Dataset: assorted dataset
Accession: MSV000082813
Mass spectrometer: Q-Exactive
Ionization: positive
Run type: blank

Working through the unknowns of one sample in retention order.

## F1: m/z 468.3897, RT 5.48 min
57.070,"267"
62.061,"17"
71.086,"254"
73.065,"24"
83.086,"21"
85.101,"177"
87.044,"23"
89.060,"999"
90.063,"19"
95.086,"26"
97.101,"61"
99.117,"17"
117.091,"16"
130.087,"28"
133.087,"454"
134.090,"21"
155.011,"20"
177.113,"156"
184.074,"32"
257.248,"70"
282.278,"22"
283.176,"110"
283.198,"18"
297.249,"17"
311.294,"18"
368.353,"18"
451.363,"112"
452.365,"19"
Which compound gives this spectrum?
Precursor loses NH3 to 451.363. Assigned ions: 85.101 C6H13+, 71.086 C5H11+, 57.070 C4H9+. Tentatively Hexaethylene glycol monododecyl ether, CCCCCCCCCCCCOCCOCCOCCOCCOCCOCCO or a related isomer (C24H50O7, [M+NH4]+). Class: Organooxygen compounds. (p = 0.56).
Chance of each structure for C24H50O7 [M+NH4]+: Hexaethylene glycol monododecyl ether, CCCCCCCCCCCCOCCOCCOCCOCCOCCOCCO: 0.56; not listed: 0.44

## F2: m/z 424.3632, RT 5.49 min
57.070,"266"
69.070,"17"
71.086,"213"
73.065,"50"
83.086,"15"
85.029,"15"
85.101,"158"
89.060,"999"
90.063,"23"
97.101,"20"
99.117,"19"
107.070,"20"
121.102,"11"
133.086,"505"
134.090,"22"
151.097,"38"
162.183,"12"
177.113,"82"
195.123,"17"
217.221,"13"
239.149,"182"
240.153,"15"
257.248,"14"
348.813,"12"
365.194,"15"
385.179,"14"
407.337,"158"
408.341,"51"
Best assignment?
Precursor loses NH3 to 407.337. Tentatively Laureth-5, CCCCCCCCCCCCOCCOCCOCCOCCOCCO or a related isomer (C22H46O6, [M+NH4]+). Class: Organooxygen compounds. (p = 0.69).
Chance of each structure for C22H46O6 [M+NH4]+: Laureth-5, CCCCCCCCCCCCOCCOCCOCCOCCOCCO: 0.69; CCCCCC(C)CCCCCOCCOCCOCCOCCOCCO: 0.07; CCCCCCCCC(C)CCOCCOCCOCCOCCOCCO: 0.06; CCCCCCC(C)CCCCOCCOCCOCCOCCOCCO: 0.03; not listed: 0.15

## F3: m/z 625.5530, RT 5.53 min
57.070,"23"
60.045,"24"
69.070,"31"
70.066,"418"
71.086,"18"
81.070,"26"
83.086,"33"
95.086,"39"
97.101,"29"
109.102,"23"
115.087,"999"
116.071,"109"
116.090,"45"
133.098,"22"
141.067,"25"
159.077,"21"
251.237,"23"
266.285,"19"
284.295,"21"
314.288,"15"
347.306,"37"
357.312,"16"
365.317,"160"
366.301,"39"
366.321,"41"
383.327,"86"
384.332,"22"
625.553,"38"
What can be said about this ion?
Tentatively CCCCCCCCCCCCCCCCCC(=O)OC(CCCCCC)CCCCCCC(=O)NC(CCCN)C(=O)O or a related isomer (C37H72N2O5, [M+H]+). (p = 0.52)

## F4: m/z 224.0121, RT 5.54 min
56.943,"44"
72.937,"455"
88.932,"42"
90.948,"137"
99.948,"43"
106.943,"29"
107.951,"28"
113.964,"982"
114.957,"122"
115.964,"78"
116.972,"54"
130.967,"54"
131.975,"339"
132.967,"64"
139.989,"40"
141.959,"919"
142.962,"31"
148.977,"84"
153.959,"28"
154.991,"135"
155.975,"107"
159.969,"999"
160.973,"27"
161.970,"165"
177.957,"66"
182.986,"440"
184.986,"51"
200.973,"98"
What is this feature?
Likely inorganic or metal-containing ion. (p = 0.80)

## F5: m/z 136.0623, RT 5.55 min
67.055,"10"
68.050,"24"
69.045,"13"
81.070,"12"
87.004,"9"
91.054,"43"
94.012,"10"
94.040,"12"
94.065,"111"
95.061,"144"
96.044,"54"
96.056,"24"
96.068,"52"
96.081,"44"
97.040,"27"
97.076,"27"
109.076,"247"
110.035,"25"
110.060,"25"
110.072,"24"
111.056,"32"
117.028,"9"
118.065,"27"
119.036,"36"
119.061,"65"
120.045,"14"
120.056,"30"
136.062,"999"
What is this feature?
Precursor loses NH3 to 119.036. Main product ions: 119.036 C5H3N4+, 96.056 C4H6N3+, 69.045 C3H5N2+. Tentative composition C5H6N5+.

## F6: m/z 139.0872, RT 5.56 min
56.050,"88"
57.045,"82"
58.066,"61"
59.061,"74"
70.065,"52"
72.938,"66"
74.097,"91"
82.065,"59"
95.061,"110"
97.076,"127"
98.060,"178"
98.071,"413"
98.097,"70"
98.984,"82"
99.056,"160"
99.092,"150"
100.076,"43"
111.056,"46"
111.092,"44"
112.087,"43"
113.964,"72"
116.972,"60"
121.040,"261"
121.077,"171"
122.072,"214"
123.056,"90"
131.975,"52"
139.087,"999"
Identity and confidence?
Precursor loses H2O to 121.077, CO to 111.092, C2H4 to 111.056, C2H2O to 97.076. Tentative composition C7H11N2O+. (p = 0.81)

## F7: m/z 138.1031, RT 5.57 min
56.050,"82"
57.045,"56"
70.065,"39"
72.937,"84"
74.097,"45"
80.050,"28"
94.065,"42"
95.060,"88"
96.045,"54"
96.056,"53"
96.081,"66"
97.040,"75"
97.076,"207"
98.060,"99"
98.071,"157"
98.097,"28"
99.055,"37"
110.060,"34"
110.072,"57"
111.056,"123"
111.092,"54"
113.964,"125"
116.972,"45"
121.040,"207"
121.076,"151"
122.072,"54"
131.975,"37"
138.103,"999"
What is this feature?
Precursor loses NH3 to 121.076, HCN to 111.092, C2H4 to 110.072, C3H6 to 96.056. The ion is C7H12N3+. Another ion of the same compound would help confirm this. (p = 0.95)

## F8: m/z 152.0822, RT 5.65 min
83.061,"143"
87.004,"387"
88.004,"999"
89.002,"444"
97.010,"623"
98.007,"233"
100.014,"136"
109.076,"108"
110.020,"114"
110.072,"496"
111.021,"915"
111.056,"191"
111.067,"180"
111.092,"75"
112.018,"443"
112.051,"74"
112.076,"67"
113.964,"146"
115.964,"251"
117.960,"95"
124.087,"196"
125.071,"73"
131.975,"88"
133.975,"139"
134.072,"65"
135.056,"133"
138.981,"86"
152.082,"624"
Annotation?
Precursor loses NH3 to 135.056, CO to 124.087, C2H2O to 110.072, HNCO to 109.076. Tentative composition C7H10N3O+. This spectrum alone may not be enough to confirm it. Some main peaks are unassigned, so the spectrum may be mixed.
